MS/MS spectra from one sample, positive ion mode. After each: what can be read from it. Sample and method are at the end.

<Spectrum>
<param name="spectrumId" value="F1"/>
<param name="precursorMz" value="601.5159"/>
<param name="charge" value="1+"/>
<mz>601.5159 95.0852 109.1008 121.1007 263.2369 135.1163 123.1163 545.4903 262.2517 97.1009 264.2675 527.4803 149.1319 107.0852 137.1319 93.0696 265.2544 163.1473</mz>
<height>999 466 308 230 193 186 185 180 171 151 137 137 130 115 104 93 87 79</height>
<annotation>"C39H69O4+ (precursor)" "C7H11+" "C8H13+" "C9H13+" "C18H31O+" "C10H15+" "C9H15+" "C36H65O3+ (C3H4O lost)" "" "C7H13+" "" "C36H63O2+ (C3H6O2 lost)" "C11H17+" "C8H11+" "C10H17+" "C7H9+" "" "C12H19+"</annotation>
</Spectrum>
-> Best ion formula, uncertain: C39H69O4+. Retention time: 3422 s.

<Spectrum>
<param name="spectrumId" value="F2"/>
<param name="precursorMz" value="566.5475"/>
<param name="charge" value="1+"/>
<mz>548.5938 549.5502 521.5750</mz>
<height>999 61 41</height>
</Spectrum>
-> Composition C36H72NO3+; not identified further. Much of the strong signal is not assigned to this ion. Retention time: 3384 s.

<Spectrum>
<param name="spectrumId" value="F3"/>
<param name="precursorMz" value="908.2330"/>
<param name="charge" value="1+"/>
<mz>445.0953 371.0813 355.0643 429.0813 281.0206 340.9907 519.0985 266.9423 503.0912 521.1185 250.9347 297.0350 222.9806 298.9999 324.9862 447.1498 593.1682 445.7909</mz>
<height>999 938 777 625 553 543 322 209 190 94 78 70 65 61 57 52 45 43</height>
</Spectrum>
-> Likely siloxane background ion. A better scan would help confirm this. Retention time: 3421 s.

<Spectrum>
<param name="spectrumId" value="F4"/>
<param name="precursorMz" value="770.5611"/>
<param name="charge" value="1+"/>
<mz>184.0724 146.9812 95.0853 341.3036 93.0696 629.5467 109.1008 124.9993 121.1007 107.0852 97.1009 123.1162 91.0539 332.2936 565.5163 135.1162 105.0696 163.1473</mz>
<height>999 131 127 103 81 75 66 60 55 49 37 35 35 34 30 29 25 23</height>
<annotation>"C5H15NO4P+" "" "C7H11+" "C21H41O3+" "C7H9+" "C41H73O4+ (C2H8NO4P lost)" "C8H13+" "C2H6O4P+" "C9H13+" "C8H11+" "" "" "" "" "" "" "" ""</annotation>
</Spectrum>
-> Best ion formula, uncertain: C43H81NO8P+. A better scan would help confirm this. Retention time: 3391 s.

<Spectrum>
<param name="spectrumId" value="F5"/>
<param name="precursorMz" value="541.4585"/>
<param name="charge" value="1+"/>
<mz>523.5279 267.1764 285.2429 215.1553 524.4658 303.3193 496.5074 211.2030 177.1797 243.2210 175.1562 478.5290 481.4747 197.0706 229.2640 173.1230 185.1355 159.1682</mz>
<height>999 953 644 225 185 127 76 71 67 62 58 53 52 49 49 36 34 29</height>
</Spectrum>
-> Composition C36H61O3+; not identified further. A better scan would help confirm this. Retention time: 3403 s.

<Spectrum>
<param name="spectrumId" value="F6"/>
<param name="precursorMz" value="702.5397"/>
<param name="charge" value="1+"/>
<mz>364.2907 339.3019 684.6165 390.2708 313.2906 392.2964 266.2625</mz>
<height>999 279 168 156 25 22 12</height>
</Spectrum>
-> Best ion formula, uncertain: C39H77NO7P+. A better scan would help confirm this. Retention time: 3397 s.

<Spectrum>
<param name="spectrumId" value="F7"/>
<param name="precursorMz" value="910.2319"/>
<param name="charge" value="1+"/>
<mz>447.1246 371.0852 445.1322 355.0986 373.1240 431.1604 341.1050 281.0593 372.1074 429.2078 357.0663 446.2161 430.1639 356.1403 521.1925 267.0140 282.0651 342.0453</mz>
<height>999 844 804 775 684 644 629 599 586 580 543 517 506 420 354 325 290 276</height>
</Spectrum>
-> Likely siloxane background ion. A better scan would help confirm this. Retention time: 3422 s.

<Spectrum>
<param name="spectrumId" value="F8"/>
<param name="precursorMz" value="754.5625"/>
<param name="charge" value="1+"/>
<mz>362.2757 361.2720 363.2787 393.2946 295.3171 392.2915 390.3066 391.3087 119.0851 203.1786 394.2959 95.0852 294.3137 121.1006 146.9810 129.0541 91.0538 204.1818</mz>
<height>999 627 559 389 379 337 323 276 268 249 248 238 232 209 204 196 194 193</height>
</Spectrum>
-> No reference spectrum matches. No formula scored well. Low-mass fragments fit 129.0541 C6H9O3+, 121.1006 C9H13+, 119.0851 C9H11+, 95.0852 C7H11+, 91.0538 C7H7+. Retention time: 3368 s.

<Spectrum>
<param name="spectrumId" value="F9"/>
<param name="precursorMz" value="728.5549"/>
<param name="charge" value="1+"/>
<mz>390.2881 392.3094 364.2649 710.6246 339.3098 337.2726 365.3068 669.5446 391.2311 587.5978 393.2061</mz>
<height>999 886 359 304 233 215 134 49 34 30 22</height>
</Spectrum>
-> Composition C41H79NO7P+; not identified further. A better scan would help confirm this. Retention time: 3487 s.

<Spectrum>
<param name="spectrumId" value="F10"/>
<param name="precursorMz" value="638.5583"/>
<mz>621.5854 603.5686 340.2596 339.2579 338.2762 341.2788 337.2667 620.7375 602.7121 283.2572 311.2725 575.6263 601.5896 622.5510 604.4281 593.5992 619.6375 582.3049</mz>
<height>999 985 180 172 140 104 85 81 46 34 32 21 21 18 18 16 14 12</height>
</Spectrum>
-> Likely inorganic or metal-containing ion. A better scan would help confirm this. Retention time: 3431 s.

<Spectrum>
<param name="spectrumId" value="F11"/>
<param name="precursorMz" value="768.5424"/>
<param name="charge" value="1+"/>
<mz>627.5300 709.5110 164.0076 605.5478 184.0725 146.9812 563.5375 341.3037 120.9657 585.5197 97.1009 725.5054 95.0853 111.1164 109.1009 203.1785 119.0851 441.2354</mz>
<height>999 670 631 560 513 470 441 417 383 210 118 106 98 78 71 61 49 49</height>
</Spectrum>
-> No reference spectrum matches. No formula scored well. Low-mass fragments fit 111.1164 C8H15+, 109.1009 C8H13+, 97.1009 C7H13+, 95.0853 C7H11+. Retention time: 3435 s.

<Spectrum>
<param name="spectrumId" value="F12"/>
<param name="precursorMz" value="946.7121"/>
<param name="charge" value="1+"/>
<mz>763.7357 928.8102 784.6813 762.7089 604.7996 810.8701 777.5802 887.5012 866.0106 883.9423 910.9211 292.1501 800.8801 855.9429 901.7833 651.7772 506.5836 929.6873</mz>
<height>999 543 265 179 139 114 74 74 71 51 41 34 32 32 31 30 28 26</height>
<annotation>"" "" "C50H90NO5+ (C2H10O8 lost)" "" "" "" "" "" "" "" "" "" "" "" "" "" "" ""</annotation>
</Spectrum>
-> A weak lead: Hex2Cer 40:1;O2, C52H99NO13, [M+H]+. A better scan would help confirm this. Retention time: 3468 s.

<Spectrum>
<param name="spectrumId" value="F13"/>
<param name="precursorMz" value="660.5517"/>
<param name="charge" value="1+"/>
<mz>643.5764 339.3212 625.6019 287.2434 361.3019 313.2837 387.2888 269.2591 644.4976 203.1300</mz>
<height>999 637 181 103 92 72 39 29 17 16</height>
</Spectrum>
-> Composition C41H74NO5+; not identified further. A better scan would help confirm this. Much of the strong signal is not assigned to this ion. Retention time: 3399 s.

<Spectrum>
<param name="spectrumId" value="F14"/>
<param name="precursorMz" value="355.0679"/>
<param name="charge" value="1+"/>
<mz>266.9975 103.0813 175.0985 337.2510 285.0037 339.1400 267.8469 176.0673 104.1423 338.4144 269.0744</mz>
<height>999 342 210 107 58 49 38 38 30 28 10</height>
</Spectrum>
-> Likely siloxane background ion. A better scan would help confirm this. Retention time: 3369 s.

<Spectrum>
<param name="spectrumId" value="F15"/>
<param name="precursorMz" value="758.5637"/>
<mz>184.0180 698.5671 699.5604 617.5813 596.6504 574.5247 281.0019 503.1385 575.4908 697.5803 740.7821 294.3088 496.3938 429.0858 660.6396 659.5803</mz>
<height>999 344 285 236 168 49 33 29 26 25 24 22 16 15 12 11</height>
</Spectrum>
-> Best ion formula, uncertain: C42H81NO8P+. Much of the strong signal is not assigned to this ion. Retention time: 3439 s.

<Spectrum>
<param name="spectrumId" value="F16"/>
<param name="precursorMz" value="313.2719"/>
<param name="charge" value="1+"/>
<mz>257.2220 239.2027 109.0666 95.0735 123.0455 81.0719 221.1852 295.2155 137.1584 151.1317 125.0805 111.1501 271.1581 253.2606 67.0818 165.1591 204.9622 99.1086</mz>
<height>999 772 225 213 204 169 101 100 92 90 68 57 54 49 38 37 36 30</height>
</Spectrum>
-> Composition C19H37O3+; not identified further. A better scan would help confirm this. Much of the strong signal is not assigned to this ion. Retention time: 3385 s.

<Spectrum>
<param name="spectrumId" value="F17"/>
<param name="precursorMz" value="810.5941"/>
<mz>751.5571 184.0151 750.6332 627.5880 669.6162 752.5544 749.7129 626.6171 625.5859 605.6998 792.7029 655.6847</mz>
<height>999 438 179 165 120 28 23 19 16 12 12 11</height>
<annotation>"C44H80O7P+ (C2H5NO lost)" "C7H7NO3P+" "" "C39H79O5+ (C7H6NO3P lost)" "C45H81O3+ (CH4NO5P lost)" "" "" "" "" "" "" ""</annotation>
</Spectrum>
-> A weak lead: PC 38:4, C46H84NO8P, [M+H]+. A better scan would help confirm this. Retention time: 3454 s.

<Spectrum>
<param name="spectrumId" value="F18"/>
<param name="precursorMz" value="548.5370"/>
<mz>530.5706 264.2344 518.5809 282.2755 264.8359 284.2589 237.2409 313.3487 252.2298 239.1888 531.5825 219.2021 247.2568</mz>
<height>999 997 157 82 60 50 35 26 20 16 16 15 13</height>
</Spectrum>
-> Composition C36H70NO2+; not identified further. A better scan would help confirm this. Much of the strong signal is not assigned to this ion. Retention time: 3384 s.

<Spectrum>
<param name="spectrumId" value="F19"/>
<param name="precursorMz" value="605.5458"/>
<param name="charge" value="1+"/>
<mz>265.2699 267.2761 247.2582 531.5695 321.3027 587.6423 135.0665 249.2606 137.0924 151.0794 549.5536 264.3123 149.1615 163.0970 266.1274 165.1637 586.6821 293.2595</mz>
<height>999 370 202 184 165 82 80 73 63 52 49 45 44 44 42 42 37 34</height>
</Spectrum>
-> Composition C39H73O4+; not identified further. A better scan would help confirm this. Retention time: 3438 s.

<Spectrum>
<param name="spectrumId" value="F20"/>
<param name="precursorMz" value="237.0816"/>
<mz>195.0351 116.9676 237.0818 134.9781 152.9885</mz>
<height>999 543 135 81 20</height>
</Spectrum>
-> Likely calcium adduct ion: CaC8H21O3S+. Retention time: 3487 s.

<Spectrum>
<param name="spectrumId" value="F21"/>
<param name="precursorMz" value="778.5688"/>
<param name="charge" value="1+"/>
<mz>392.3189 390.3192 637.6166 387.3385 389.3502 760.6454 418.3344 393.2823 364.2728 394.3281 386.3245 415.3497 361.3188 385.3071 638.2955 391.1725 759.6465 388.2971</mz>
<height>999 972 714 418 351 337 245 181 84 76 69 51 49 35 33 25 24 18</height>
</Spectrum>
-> Best ion formula, uncertain: C45H81NO7P+. A better scan would help confirm this. Retention time: 3375 s.

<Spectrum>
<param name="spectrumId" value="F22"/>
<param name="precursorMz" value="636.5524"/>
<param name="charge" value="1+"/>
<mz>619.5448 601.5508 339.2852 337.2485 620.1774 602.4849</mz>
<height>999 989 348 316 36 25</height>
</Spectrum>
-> Composition C39H74NO5+; not identified further. A better scan would help confirm this. Much of the strong signal is not assigned to this ion. Retention time: 3419 s.

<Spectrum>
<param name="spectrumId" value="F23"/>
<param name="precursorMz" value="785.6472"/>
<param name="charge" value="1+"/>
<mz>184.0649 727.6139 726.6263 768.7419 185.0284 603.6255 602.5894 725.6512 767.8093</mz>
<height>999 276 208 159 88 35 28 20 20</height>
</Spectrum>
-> Best ion formula, uncertain: C45H90N2O6P+. A better scan would help confirm this. Retention time: 3471 s.

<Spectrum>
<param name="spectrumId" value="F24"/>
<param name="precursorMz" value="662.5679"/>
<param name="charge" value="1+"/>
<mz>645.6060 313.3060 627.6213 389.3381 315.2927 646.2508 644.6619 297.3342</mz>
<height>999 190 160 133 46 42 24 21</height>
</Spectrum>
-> Composition C41H76NO5+; not identified further. A better scan would help confirm this. Much of the strong signal is not assigned to this ion. Retention time: 3491 s.

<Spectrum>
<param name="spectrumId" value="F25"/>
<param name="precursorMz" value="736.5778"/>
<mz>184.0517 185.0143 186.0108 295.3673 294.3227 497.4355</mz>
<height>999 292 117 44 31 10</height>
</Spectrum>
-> A weak lead: PC O-32:0;O, C40H82NO8P, [M+H]+. A better scan would help confirm this. Retention time: 3372 s.

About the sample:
Species: Mus musculus
MS platform: LTQ Orbitrap Velos Pro
Study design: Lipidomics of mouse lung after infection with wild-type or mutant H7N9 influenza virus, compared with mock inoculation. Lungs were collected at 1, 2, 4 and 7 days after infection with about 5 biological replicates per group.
Sample metadata: method: lipidomics LC-MS/MS positive mode, LTQ Orbitrap Velos Pro; time: 7 days; material: lung
Study: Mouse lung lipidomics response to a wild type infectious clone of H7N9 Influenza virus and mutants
Tags: omics, lipidomics, H7N9
